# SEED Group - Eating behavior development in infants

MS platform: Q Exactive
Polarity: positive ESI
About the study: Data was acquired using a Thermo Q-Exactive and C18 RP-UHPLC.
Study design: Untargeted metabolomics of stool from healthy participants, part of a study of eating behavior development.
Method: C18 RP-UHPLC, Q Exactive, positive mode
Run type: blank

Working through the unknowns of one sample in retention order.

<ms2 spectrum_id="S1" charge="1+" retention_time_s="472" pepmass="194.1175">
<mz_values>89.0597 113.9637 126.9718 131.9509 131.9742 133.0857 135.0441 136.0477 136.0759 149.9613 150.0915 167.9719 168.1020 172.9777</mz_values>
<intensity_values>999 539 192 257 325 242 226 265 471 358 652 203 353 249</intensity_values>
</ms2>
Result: Likely formula C11H15NO2 ([M+H]+, ion C11H16NO2+). Much of the strong signal is not assigned to this ion.

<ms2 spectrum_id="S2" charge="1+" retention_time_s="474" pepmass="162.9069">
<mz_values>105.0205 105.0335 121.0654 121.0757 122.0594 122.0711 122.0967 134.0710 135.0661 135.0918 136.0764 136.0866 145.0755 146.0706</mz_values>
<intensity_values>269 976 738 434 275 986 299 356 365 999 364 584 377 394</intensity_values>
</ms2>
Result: No formula scored well. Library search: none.

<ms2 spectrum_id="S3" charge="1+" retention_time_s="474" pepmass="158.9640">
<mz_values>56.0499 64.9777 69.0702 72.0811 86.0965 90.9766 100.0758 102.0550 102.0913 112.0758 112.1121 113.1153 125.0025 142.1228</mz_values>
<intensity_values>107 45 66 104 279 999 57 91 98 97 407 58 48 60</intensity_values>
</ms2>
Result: Reads as inorganic or metal-containing ion. This scan alone may not settle the call.

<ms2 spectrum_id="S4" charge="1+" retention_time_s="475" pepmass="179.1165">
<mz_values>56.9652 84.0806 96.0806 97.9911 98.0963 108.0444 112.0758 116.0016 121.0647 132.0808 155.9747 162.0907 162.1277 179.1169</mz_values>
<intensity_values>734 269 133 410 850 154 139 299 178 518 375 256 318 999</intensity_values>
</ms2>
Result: Neutral losses: NH3 to 162.0907. Low-mass fragments fit 132.0808 C9H10N+, 121.0647 C8H9O+, 112.0758 C6H10NO+, 108.0444 C6H6NO+, 98.0963 C6H12N+, 96.0806 C6H10N+, 84.0806 C5H10N+. No formula scored well. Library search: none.

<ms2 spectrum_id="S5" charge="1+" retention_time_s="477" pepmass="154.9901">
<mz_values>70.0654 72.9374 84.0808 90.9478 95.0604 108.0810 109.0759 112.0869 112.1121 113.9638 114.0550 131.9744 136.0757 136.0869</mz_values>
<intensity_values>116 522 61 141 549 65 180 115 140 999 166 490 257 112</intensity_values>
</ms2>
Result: Reads as iron adduct ion (FeC4H7N2O+).

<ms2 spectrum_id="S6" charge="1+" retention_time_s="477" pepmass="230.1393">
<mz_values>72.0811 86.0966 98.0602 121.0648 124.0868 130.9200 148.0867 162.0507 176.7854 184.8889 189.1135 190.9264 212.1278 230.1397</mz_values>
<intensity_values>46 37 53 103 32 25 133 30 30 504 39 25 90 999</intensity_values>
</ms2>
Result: Tentative composition C11H20NO4+. This spectrum alone may not be enough to confirm it.

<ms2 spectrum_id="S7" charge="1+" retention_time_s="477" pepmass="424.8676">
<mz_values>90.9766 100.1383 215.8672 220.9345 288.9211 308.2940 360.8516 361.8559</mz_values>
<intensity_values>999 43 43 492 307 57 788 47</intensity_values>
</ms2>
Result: Reads as inorganic or metal-containing ion.

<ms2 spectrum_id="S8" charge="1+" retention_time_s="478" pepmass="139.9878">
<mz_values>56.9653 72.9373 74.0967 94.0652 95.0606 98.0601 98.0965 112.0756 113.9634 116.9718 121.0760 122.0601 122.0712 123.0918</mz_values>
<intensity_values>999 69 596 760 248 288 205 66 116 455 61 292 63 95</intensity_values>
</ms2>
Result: Reads as inorganic or metal-containing ion. This scan alone may not settle the call.

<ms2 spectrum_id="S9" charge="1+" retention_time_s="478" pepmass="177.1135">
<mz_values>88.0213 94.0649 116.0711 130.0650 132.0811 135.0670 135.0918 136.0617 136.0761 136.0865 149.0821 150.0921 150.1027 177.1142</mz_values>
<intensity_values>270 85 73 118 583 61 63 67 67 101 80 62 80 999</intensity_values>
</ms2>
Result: The ion is C9H13N4+.

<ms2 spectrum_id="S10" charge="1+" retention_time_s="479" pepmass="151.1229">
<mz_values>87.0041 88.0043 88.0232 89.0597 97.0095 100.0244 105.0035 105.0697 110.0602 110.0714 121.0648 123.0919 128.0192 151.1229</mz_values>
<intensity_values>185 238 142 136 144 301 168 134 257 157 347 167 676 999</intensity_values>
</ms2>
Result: Tentative composition C9H15N2+.

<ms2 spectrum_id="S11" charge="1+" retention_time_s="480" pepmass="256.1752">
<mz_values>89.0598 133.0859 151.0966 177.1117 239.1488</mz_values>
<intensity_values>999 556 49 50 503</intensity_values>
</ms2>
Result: [M+NH4]+ of C10H22O6; probably pentaethylene glycol, OCCOCCOCCOCCOCCO or a near isomer.
Structure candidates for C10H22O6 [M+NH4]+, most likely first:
pentaethylene glycol, OCCOCCOCCOCCOCCO, p=0.45
not listed, p=0.55
Annotated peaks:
89.0598 C4H9O2+
133.0859 C6H13O3+
151.0966 C6H15O4+
177.1117 C8H17O4+
239.1488 C10H23O6+

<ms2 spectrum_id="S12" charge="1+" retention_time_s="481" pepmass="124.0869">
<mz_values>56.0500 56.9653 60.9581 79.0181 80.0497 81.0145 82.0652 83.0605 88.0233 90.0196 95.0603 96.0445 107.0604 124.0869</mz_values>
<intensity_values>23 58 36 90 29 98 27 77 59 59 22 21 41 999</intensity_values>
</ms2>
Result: The ion is C6H10N3+.

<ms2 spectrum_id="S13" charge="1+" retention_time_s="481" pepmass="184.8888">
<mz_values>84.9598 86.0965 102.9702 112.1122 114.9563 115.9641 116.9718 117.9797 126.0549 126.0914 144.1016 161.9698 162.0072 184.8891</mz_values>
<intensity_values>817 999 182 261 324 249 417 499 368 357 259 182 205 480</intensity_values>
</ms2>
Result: No formula scored well. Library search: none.

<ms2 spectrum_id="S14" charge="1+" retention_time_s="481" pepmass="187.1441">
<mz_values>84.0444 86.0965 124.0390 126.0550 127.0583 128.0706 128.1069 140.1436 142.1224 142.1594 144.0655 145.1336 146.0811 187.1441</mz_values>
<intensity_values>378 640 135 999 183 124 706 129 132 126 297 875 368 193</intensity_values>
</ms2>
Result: Likely formula C9H18N2O2 ([M+H]+, ion C9H19N2O2+). Likely class: Carboxylic acids and derivatives.
Structure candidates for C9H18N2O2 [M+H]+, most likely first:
N-(5-acetamidopentyl)acetamide, CC(=O)NCCCCCNC(C)=O, p=0.23
not listed, p=0.77
Annotated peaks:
84.0444 C4H6NO+
86.0965 C5H12N+
128.0706 C6H10NO2+
128.1069 C7H14NO+
142.1224 C8H16NO+
145.1336 C7H17N2O+
187.1441 C9H19N2O2+ precursor

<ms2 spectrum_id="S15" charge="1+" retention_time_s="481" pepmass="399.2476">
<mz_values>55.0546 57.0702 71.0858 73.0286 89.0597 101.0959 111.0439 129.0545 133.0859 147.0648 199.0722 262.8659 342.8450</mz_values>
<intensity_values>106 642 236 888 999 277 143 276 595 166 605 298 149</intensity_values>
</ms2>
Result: [M+H]+ of C18H39O7P, probably Tri(butoxyethyl)phosphate, CCCCOCCOP(=O)(OCCOCCCC)OCCOCCCC.
Structure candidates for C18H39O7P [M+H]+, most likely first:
Tri(butoxyethyl)phosphate, CCCCOCCOP(=O)(OCCOCCCC)OCCOCCCC, p=0.71
not listed, p=0.29
Annotated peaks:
55.0546 C4H7+
57.0702 C4H9+
71.0858 C5H11+
73.0286 C3H5O2+
89.0597 C4H9O2+
101.0959 C6H13O+
111.0439 C6H7O2+
129.0545 C6H9O3+
133.0859 C6H13O3+
147.0648 C6H11O4+
199.0722 C6H16O5P+

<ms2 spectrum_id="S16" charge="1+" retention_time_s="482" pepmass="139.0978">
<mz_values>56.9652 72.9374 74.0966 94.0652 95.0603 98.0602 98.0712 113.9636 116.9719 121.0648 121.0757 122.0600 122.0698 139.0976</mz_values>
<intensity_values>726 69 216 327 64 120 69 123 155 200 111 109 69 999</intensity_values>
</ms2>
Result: Likely formula C6H10N4 ([M+H]+, ion C6H11N4+).

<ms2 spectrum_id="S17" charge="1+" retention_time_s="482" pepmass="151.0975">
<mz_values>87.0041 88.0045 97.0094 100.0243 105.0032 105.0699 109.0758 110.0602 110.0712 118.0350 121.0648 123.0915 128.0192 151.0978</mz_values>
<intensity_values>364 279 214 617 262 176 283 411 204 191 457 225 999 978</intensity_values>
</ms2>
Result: Tentative composition C7H11N4+.

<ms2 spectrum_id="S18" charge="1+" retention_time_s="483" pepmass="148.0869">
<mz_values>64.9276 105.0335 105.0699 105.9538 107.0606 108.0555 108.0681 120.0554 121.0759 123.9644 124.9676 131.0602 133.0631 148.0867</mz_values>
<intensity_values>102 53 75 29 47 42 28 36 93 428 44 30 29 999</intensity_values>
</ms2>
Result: Tentative composition C8H10N3+.

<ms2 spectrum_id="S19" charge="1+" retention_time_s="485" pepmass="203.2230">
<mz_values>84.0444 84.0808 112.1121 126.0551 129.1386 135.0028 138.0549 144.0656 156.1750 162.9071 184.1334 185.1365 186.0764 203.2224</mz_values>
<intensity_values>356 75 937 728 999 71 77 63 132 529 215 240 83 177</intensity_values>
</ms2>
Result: Tentatively Spermine, NCCCNCCCCNCCCN (C10H26N4, [M+H]+). Much of the strong signal is not assigned to this ion.

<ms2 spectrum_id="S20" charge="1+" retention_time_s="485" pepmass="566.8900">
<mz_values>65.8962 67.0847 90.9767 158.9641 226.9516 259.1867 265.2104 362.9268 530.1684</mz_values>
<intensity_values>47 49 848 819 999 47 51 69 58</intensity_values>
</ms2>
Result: Reads as inorganic or metal-containing ion.

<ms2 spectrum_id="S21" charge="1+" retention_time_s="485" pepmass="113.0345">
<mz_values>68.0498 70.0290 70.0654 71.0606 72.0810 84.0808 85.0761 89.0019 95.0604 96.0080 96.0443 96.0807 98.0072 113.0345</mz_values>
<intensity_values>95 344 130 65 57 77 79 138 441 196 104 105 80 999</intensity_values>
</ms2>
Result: Tentatively Uracil, O=c1cc[nH]c(=O)[nH]1 (C4H4N2O2, [M+H]+).

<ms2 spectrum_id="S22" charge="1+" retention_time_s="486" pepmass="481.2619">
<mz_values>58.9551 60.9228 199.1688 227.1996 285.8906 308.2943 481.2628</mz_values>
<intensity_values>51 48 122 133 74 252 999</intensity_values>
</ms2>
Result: The ion is C20H42NaO11+. Another ion of the same compound would help confirm this.

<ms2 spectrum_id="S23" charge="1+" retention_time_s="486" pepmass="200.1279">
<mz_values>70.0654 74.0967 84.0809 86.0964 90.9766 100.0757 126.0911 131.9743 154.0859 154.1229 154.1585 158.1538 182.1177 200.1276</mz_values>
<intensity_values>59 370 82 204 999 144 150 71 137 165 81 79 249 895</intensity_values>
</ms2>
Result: Tentative composition C10H18NO3+.
Annotated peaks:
70.0654 C4H8N+
74.0967 C4H12N+
84.0809 C5H10N+
86.0964 C5H12N+
100.0757 C5H10NO+
126.0911 C7H12NO+
154.0859 C8H12NO2+
154.1229 C9H16NO+
182.1177 C10H16NO2+
200.1276 C10H18NO3+ precursor

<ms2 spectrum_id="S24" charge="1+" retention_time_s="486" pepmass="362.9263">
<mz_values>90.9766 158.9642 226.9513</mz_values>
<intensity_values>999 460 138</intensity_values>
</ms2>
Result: Reads as salt cluster ion (C5H5O10Na6+).

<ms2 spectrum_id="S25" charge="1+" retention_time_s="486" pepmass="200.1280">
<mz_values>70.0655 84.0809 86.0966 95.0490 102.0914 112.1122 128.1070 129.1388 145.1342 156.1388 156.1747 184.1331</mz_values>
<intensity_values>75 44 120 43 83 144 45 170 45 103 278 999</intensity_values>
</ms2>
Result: The ion is C10H18NO3+.

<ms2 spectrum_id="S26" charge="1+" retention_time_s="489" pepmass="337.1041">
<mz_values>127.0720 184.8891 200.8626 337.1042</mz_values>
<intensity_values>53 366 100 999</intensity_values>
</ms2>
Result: The ion is C18H18NaO5+. Another ion of the same compound would help confirm this.

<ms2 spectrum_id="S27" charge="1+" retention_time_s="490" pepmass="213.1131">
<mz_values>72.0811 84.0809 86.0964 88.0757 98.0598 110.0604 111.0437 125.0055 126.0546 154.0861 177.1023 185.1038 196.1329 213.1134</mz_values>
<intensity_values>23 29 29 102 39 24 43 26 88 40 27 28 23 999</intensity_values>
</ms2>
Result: Low-mass fragments fit 88.0757 C4H10NO+, 84.0809 C5H10N+, 72.0811 C4H10N+. No formula scored well. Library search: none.

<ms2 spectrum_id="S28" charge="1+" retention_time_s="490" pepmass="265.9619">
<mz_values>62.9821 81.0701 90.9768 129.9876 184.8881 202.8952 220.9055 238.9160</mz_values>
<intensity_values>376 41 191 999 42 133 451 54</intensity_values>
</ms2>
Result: Reads as inorganic or metal-containing ion.

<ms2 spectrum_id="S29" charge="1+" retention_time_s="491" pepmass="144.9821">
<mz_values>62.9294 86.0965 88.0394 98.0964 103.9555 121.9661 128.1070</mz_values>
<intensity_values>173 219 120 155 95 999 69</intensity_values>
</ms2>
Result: Reads as inorganic or metal-containing ion.
